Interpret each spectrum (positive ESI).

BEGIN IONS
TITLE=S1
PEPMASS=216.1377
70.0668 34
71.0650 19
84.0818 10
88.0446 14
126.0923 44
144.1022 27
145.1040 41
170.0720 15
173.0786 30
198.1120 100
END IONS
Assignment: Small ions: 126.0923 C7H12NO+, 84.0818 C5H10N+. It comes off at 2.9 min.

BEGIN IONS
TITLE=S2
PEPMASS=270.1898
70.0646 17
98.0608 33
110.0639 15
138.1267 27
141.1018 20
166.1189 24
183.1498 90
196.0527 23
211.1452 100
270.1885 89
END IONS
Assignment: Small ions: 98.0608 C5H8NO+, 70.0646 C4H8N+. It comes off at 2.9 min.

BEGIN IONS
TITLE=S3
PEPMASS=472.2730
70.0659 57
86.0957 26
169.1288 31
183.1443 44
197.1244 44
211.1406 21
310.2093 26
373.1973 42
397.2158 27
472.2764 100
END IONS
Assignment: Small ions: 86.0957 C5H12N+, 70.0659 C4H8N+. It comes off at 2.9 min.

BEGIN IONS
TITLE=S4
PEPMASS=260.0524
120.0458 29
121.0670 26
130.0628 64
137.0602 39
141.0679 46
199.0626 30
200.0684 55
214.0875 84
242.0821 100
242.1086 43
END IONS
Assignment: The ion is C11H11NNaO5+. Another ion of the same compound would help confirm this. It comes off at 2.9 min.

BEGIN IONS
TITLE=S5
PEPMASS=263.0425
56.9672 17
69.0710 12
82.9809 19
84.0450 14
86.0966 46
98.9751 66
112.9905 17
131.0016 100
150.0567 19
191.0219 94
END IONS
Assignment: Mass differences fit C5H8O4 to 131.0016, C6H12O6 to 82.9809. Small ions: 84.0450 C4H6NO+, 69.0710 C5H9+. It comes off at 3.0 min.

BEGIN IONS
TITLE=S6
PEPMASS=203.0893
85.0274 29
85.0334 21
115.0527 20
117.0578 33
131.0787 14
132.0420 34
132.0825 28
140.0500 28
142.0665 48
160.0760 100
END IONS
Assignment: No annotation. It comes off at 3.0 min.

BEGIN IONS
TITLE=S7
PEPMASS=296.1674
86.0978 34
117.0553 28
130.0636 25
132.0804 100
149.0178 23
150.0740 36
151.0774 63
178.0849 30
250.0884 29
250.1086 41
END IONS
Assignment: Best ion formula, uncertain: C15H23N2O4+. The selected precursor is its M+1 isotope peak. It comes off at 3.1 min.

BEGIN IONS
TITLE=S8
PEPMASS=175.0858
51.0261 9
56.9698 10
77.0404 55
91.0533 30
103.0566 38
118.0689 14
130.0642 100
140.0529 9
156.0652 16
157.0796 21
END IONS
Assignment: Mass differences fit CH3NO to 130.0642. It comes off at 3.1 min.

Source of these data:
Source given for the study: vinegar
MS platform: Agilent 5977B,  TripleTOF5600
Material: commercial vinegar
Title: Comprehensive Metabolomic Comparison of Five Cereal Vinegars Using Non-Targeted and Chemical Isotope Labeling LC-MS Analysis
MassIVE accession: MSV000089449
